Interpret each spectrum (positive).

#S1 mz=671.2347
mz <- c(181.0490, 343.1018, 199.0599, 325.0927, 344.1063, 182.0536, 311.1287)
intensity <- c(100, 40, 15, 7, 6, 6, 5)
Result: Tentative composition C34H39O14+. Estimated probability 0.77. RT 217 s.
Assigned peaks: m/z 181.0490 C9H9O4+; m/z 199.0599 C9H11O5+; m/z 311.1287 C19H19O4+; m/z 325.0927 C15H17O8+; m/z 343.1018 C15H19O9+

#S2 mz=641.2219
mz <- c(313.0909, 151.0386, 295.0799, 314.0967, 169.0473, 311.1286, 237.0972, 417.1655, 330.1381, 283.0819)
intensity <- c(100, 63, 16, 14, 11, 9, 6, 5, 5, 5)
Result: Tentative composition C33H37O13+. Estimated probability 0.59. RT 217 s.
Assigned peaks: m/z 151.0386 C8H7O3+; m/z 237.0972 C9H17O7+; m/z 283.0819 C13H15O7+; m/z 295.0799 C14H15O7+; m/z 311.1286 C19H19O4+; m/z 313.0909 C14H17O8+

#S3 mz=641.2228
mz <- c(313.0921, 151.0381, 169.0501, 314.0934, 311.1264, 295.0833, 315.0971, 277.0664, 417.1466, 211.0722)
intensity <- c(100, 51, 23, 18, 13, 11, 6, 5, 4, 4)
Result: Tentative composition C33H37O13+. Estimated probability 0.59. RT 218 s.
Assigned peaks: m/z 151.0381 C8H7O3+; m/z 169.0501 C8H9O4+; m/z 311.1264 C19H19O4+; m/z 313.0921 C14H17O8+

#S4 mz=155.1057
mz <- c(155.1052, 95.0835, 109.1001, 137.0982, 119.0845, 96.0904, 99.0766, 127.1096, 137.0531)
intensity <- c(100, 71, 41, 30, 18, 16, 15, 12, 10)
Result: Composition C9H15O2+; not identified further. A better scan would help confirm this. RT 222 s.

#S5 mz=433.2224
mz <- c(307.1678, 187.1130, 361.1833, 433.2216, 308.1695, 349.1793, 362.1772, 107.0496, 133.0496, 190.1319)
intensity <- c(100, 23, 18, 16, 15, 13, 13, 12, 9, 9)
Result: C24H33O7+; most likely C24H32O7 as [M+H]+. No structure assigned. A better scan would help confirm this. Estimated probability 0.73. RT 225 s.
Assigned peaks: m/z 107.0496 C7H7O+; m/z 133.0496 C5H9O4+; m/z 307.1678 C21H23O2+ (loss of C3H10O5); m/z 349.1793 C23H25O3+ (loss of CH8O4); m/z 433.2216 C24H33O7+ precursor
Structure candidates for C24H32O7 [M+H]+, most likely first: CCOC(=O)OC1(C(=O)CO)CCC2C3CCC4=CC(=O)C=CC4(C)C3C(O)CC21C: 27%; CCOC(=O)OCC(=O)C1(O)CCC2C3CCC4=CC(=O)C=CC4(C)C3C(O)CC21C: 8%; CCOC(=O)OC1(C(=O)OC)CCC2C3CCC4=CC(=O)C=CC4(C)C3C(O)CC21C: 8%; COCC(=O)OCC(=O)C1(O)CCC2C3CCC4=CC(=O)C=CC4(C)C3C(O)CC21C: 4%; none of these: 53%

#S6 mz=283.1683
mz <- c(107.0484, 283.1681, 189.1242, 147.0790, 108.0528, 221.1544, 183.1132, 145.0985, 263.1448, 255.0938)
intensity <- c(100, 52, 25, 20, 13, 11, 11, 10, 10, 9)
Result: Tentative composition C19H23O2+. A better scan would help confirm this. Estimated probability 0.85. RT 226 s.
Assigned peaks: m/z 107.0484 C7H7O+ (loss of C12H16O); m/z 147.0790 C10H11O+ (loss of C9H12O); m/z 283.1681 C19H23O2+ precursor

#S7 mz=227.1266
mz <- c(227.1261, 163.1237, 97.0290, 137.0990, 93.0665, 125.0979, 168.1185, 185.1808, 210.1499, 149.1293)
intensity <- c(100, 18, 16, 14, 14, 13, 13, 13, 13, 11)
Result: Composition C12H19O4+; not identified further. A better scan would help confirm this. Much of the strong signal is not assigned to this ion. RT 229 s.

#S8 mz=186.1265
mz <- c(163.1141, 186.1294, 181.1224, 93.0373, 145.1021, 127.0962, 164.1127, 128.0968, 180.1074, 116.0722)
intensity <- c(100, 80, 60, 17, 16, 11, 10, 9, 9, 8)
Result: Formula: undetermined. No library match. RT 234 s.

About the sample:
Species: Homo sapiens
Mass spectrometer: maXis
Preparation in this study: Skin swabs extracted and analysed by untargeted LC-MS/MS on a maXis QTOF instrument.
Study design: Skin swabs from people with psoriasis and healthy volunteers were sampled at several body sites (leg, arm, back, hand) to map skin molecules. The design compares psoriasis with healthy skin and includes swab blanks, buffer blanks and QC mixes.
Clinical group: psoriasis
Material: skin swab
Title: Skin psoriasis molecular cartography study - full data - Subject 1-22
